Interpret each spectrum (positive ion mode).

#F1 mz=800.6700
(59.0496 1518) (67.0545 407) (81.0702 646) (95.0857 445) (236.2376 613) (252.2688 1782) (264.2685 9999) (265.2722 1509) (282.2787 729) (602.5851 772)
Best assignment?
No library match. No confident formula. Small ions: 81.0702 C6H9+, 59.0496 C3H7O+. RT 5.9 min.

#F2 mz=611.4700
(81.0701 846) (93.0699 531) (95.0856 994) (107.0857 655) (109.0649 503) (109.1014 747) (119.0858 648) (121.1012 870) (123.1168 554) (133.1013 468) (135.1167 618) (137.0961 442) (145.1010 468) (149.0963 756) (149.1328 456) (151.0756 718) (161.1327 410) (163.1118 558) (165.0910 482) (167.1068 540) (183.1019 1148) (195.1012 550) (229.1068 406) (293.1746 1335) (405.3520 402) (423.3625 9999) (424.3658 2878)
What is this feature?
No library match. Tentative formulas, best first: C39H63O5+ (92% of fragment height). Small ions: 121.1012 C9H13+, 95.0856 C7H11+, 81.0701 C6H9+. RT 5.9 min.

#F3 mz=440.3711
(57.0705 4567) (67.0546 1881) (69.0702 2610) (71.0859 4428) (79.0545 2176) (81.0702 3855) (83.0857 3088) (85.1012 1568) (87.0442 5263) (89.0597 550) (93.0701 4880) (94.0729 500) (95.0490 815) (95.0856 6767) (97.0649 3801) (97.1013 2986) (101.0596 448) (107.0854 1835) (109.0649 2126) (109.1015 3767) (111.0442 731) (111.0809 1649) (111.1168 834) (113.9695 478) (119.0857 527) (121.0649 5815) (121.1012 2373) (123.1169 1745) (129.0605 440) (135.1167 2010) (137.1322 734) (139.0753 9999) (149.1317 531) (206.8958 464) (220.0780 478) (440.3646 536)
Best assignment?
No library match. Tentative formulas, best first: C26H50NO4+ (100% of fragment height). Small ions: 95.0856 C7H11+, 93.0701 C7H9+, 87.0442 C4H7O2+. RT 5.9 min.

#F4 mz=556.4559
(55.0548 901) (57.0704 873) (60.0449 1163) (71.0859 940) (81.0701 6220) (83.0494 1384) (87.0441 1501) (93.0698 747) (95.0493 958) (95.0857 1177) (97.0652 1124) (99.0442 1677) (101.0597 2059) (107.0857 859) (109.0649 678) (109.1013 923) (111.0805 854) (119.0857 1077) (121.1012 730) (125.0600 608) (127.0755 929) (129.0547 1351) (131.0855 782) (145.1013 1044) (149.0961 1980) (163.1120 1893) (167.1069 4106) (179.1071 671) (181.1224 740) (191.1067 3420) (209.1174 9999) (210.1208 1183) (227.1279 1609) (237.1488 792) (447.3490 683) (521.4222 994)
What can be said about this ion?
Ion C32H62NO6+, likely [M+NH4]+ of C32H58O6; structure open. (p = 0.83). RT 6.0 min.

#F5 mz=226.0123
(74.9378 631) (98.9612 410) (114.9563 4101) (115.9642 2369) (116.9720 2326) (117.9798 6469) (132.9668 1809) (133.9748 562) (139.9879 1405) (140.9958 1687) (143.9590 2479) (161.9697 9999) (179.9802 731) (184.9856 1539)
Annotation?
Reads as inorganic or metal-containing ion. (p = 0.80). RT 5.9 min.

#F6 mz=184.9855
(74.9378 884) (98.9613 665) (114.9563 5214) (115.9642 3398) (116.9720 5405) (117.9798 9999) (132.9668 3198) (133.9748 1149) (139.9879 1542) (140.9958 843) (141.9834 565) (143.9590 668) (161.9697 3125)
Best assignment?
Reads as inorganic or metal-containing ion. (p = 0.80). RT 6.0 min.

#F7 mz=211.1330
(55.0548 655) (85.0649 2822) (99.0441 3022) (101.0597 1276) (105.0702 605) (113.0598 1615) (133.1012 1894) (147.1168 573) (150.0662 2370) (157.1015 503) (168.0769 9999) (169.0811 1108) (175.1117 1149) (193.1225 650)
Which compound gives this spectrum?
Ion C12H19O3+, likely [M+H]+ of C12H18O3; structure open. RT 5.9 min.

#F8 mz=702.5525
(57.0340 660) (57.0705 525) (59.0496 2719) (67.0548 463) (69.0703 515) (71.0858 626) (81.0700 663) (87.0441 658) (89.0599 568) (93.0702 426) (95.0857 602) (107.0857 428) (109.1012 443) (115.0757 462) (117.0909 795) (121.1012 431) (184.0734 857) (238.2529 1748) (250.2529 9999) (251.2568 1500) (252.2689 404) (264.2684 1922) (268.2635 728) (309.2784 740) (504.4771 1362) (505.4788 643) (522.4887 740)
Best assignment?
Ion C39H76NO9+, likely [M+H]+ of C39H75NO9; structure open. (p = 0.99). RT 5.9 min.

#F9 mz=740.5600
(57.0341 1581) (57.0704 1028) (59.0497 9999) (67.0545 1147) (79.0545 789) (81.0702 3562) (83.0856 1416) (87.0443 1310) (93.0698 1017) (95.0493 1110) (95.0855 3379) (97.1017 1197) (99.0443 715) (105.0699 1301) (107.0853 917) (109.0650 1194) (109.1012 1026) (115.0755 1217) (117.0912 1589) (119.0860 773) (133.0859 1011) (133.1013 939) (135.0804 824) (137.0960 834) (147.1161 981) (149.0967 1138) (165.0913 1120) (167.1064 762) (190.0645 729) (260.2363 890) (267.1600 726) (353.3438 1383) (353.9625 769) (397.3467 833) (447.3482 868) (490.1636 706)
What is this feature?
Likely the lipid HexCer 34:0;O3 (C40H79NO9, [M+Na]+). This ion alone may not settle the call. (p = 0.82). RT 6.0 min.

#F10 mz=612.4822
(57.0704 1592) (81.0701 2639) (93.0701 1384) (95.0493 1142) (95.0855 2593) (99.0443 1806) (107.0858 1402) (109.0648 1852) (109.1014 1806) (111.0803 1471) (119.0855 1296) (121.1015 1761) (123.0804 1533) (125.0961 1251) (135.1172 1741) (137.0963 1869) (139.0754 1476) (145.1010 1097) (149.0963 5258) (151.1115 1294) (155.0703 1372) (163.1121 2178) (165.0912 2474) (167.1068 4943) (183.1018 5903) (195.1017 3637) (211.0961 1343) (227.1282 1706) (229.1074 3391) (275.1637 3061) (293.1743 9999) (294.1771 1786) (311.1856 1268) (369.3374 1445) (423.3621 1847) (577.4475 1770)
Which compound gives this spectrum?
Tentative composition C35H66NO7+. (p = 0.58). RT 6.0 min.

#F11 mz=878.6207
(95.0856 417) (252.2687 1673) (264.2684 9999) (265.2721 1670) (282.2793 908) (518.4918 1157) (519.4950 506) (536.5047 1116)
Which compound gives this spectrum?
Tentatively the lipid Hex2Cer 34:1;O3 (C46H87NO14, [M+H]+). (p = 0.72). RT 5.9 min.

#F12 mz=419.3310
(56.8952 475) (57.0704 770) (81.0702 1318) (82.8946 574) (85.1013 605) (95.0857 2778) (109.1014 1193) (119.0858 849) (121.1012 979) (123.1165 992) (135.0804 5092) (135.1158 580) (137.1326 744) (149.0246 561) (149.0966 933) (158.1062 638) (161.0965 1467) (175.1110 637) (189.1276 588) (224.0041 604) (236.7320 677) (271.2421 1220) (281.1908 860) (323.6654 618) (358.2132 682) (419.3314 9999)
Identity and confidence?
Tentative composition C30H43O+. (p = 0.61). RT 6.0 min.

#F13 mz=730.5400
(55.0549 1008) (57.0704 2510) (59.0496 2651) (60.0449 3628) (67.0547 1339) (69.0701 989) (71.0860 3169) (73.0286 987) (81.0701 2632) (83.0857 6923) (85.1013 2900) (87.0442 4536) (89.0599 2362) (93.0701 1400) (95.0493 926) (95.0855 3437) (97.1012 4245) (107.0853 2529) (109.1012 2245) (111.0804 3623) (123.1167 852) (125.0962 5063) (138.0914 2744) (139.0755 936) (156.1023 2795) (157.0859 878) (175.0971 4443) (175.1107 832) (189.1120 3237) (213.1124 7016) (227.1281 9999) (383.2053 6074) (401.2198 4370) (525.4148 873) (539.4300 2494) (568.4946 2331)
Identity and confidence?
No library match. Tentative formulas, best first: C40H77NO8P+ (100% of fragment height); C47H72NO5+ (94% of fragment height). Top candidate: [M+H]+ of C40H76NO8P. Small ions: 97.1012 C7H13+, 87.0442 C4H7O2+, 83.0857 C6H11+. RT 5.9 min.

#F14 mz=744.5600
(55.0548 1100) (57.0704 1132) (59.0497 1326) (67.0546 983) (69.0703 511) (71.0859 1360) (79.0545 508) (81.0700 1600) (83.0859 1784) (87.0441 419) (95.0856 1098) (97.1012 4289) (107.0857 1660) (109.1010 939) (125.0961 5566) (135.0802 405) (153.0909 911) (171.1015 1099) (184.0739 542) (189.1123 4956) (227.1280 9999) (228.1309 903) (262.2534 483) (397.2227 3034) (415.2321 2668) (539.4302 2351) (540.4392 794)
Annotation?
Tentative composition C41H78NO10+. RT 6.0 min.

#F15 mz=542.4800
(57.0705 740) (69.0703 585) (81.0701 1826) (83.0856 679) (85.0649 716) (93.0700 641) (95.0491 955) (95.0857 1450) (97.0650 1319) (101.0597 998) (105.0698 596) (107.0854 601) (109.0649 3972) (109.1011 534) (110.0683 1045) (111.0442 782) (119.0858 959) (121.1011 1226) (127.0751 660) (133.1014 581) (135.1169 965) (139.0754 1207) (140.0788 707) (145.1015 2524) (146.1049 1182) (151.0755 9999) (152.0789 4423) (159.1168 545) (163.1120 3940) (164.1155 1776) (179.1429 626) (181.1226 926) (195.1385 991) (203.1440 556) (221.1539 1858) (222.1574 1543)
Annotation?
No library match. No confident formula. Small ions: 145.1015 C11H13+, 95.0857 C7H11+, 81.0701 C6H9+. RT 6.0 min.

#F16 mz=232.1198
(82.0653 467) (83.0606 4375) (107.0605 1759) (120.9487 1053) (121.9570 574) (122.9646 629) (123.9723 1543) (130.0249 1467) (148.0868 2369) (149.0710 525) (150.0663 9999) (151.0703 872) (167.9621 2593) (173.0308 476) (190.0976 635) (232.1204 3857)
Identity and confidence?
Ion C11H14N5O+, likely [M+H]+ of C11H13N5O; structure open. (p = 0.83). RT 6.0 min.

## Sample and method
Sample origin: Homo sapiens
Mass spectrometer: Q Exactive
Material: feces
Time: day 4
Extract: ethanol-water (9:1)
Method: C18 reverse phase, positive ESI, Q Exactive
Keywords: SEED, untargeted metabolomics, fecal
Repository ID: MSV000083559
